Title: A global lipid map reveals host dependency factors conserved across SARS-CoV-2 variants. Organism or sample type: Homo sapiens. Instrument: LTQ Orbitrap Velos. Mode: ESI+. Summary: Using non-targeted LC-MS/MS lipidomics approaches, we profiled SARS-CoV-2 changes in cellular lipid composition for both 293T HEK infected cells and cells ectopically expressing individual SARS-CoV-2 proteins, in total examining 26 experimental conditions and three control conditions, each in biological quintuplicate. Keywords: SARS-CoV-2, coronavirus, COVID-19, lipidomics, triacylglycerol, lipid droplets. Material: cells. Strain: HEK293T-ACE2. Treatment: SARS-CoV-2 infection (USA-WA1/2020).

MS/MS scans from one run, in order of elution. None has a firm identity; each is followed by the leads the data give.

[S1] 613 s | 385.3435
115.0869(100) = C5H11N2O+
130.0867(22) = C6H12NO2+
147.1133(33) = C6H15N2O2+
282.2802(20) = C18H36NO+
385.3451(6) = C22H45N2O3+ precursor
ID: Likely Ornithine-C17:0, CCCCCCCCCCCCCCCCC(=O)NC(CCCN)C(=O)O or a close isomer (C22H44N2O3, [M+H]+). Likely class: Carboxylic acids and derivatives.
Ranked candidates for C22H44N2O3 [M+H]+: 7% Ornithine-C17:0, CCCCCCCCCCCCCCCCC(=O)NC(CCCN)C(=O)O; 4% Lys-C16:0, CCCCCCCCCCCCCCCC(=O)NC(CCCCN)C(=O)O; 89% something else

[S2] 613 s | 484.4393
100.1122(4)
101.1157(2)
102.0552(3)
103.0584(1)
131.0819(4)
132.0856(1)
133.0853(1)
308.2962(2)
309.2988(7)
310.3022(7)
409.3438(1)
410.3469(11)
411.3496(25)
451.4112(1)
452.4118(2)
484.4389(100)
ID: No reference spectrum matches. No confident formula. By mass alone: 131.0819 C5H11N2O2+, 102.0552 C4H8NO2+, 100.1122 C6H14N+.

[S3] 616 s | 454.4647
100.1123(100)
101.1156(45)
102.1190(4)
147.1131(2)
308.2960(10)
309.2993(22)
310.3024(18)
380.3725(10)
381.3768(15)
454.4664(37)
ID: Best ion formula, uncertain: C28H58N3O+. What was isolated is the M+2 isotope of that ion.

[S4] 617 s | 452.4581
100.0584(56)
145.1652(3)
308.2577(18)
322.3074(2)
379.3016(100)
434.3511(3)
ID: Best ion formula, uncertain: C28H58N3O+. This scan alone may not settle the call. Much of the strong signal is not assigned to this ion.

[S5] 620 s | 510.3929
104.1073(100) = C5H14NO+
125.0002(4)
184.0741(17) = C5H15NO4P+
510.3933(57) = C26H57NO6P+ precursor
ID: Probably LPC O-18:0, C26H56NO6P, as [M+H]+.

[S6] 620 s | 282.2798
95.0855(3) = C7H11+
97.1015(5) = C7H13+
100.0758(3) = C5H10NO+
109.1015(3) = C8H13+
111.0808(1) = C7H11O+
111.1167(4) = C8H15+
114.0913(3) = C6H12NO+
121.1016(2) = C9H13+
123.1172(2) = C9H15+
125.0962(2) = C8H13O+
125.1327(2) = C9H17+
128.1072(3) = C7H14NO+
135.1176(2) = C10H15+
137.1332(2) = C10H17+
139.1116(2) = C9H15O+
142.1232(3) = C8H16NO+
149.1331(2) = C11H17+
151.1489(2) = C11H19+
156.1387(2) = C9H18NO+
163.1488(3)
170.1538(3) = C10H20NO+
177.1646(2)
184.1708(1) = C11H22NO+ loss of C7H14
198.1862(2) = C12H24NO+ loss of C6H12
226.2168(2) = C14H28NO+ loss of C4H8
247.2427(16) = C18H31+ loss of H2O + NH3
265.2535(19) = C18H33O+ loss of NH3
282.2797(100) = C18H36NO+ precursor
ID: A weak lead: FA 18:1 amide, C18H35NO, [M+H]+.

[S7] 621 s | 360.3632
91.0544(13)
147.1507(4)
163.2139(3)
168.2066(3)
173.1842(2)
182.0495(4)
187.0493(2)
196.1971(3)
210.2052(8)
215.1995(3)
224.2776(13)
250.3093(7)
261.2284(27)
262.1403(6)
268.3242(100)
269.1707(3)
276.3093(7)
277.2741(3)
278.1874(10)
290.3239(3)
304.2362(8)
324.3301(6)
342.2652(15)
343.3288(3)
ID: Best ion formula, uncertain: C25H46N+. Much of the strong signal is not assigned to this ion.

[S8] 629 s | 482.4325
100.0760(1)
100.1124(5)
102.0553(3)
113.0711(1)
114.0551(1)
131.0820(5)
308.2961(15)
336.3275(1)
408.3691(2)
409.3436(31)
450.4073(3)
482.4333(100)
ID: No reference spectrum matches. Candidate ion formulas, none certain: C28H56N3O3+ (score 0.31, explains 94%). By mass alone: 131.0820 C5H11N2O2+, 102.0553 C4H8NO2+, 100.1124 C6H14N+.

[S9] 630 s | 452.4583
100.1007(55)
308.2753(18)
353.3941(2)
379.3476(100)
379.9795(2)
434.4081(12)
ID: Best ion formula, uncertain: C28H58N3O+. This scan alone may not settle the call. Much of the strong signal is not assigned to this ion.

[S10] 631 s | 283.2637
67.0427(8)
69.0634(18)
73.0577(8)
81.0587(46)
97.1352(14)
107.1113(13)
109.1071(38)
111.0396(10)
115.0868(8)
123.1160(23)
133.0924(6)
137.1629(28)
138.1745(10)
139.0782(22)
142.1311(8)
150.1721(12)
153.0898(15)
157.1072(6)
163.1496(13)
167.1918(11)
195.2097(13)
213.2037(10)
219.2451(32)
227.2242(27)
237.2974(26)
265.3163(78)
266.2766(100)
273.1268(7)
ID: Best ion formula, uncertain: C18H35O2+. Much of the strong signal is not assigned to this ion.

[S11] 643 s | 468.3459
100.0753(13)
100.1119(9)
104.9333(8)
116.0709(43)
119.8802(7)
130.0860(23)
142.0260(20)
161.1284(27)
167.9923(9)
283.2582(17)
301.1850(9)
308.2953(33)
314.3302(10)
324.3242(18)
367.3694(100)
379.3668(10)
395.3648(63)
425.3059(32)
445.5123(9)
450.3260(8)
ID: Best ion formula, uncertain: C23H51NO6P+. This scan alone may not settle the call.

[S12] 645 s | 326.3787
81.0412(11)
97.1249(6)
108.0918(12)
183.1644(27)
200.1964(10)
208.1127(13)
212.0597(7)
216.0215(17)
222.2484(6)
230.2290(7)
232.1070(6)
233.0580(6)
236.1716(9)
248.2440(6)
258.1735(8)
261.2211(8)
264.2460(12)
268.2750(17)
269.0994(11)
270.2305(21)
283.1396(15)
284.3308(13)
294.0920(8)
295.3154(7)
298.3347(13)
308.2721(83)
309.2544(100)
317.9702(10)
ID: Best ion formula, uncertain: C22H48N+. Much of the strong signal is not assigned to this ion.

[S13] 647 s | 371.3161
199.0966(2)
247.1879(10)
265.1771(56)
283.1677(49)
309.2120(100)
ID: Ion formula C22H43O4+; adduct and structure open. This scan alone may not settle the call. Much of the strong signal is not assigned to this ion.

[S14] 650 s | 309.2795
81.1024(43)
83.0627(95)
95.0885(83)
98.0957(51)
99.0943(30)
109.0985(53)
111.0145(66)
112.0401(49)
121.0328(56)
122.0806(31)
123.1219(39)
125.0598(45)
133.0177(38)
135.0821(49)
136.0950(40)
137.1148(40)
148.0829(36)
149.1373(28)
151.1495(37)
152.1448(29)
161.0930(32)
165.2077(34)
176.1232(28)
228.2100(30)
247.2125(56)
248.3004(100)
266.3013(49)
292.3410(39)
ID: Best ion formula, uncertain: C20H37O2+. Much of the strong signal is not assigned to this ion.

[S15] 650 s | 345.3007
283.2640(100) = C18H35O2+ loss of C2H6O2
329.7137(6)
345.2983(18) = C20H41O4+ precursor
ID: Tentatively 2-(2-hydroxyethoxy)ethyl hexadecanoate, CCCCCCCCCCCCCCCC(=O)OCCOCCO or a related isomer (C20H40O4, [M+H]+). This scan alone may not settle the call.
Ranked candidates for C20H40O4 [M+H]+: 54% 2-(2-hydroxyethoxy)ethyl hexadecanoate, CCCCCCCCCCCCCCCC(=O)OCCOCCO; 6% 14-(1-hydroxyethoxy)-3,3,14-trimethylpentadecanoic acid, CC(O)OC(C)(C)CCCCCCCCCCC(C)(C)CC(=O)O; 40% something else

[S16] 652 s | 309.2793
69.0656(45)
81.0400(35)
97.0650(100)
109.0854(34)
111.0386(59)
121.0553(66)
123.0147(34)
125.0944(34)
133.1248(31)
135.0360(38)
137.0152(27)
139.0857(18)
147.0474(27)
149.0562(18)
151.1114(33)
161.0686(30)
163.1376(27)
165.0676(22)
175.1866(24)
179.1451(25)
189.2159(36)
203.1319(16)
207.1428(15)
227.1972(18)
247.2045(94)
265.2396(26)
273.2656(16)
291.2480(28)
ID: Best ion formula, uncertain: C20H37O2+. Much of the strong signal is not assigned to this ion.

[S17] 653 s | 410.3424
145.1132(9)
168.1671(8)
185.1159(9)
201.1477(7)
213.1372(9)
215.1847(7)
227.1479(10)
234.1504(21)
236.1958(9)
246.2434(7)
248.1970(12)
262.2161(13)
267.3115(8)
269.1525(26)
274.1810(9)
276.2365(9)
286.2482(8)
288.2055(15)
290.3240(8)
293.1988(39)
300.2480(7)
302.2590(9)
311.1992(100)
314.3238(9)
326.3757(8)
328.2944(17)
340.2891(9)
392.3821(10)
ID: Ion formula C28H44NO+; adduct and structure open. This scan alone may not settle the call. Much of the strong signal is not assigned to this ion.

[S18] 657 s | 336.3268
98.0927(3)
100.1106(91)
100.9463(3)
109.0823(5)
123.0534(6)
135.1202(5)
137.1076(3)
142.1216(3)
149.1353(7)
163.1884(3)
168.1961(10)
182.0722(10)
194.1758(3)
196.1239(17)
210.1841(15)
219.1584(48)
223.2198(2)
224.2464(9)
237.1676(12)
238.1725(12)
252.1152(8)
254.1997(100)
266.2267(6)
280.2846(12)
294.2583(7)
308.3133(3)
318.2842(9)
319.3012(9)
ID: Best ion formula, uncertain: C22H42NO+. This scan alone may not settle the call. Much of the strong signal is not assigned to this ion.

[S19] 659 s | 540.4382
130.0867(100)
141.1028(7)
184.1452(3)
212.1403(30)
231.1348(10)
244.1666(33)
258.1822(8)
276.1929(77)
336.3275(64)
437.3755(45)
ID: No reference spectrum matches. Candidate ion formulas, none certain: C30H58N3O5+ (score 0.56, explains 100%). Top candidate: [M+H]+ of C30H57N3O5. Under C30H58N3O5+: fragments: 437.3755 C26H49N2O3+, 336.3275 C22H42NO+, 276.1929 C12H26N3O4+, 258.1822 C12H24N3O3+, 244.1666 C11H22N3O3+, 231.1348 C10H19N2O4+, 212.1403 C10H18N3O2+, 141.1028 C7H13N2O+, 130.0867 C6H12NO2+.
